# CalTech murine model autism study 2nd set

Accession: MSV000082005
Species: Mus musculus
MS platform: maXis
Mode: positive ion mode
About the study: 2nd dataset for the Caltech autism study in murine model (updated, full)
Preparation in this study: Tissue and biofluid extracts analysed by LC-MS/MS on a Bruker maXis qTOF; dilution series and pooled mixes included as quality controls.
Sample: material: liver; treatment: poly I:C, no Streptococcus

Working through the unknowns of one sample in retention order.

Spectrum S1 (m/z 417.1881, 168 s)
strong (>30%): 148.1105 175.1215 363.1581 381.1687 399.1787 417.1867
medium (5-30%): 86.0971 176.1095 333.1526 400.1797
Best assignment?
Losses from the precursor: H2O to 399.1787, 2 H2O to 381.1687, 3 H2O to 363.1581. By mass alone: 86.0971 C5H12N+. Formula: undetermined. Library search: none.

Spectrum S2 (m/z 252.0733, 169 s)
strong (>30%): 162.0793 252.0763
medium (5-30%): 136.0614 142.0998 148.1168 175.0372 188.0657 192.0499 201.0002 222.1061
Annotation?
Formula: undetermined. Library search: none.

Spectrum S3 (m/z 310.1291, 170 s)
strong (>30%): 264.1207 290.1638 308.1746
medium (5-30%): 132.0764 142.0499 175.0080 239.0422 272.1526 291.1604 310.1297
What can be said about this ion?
By mass alone: 142.0499 C6H8NO3+. Formula: undetermined. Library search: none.
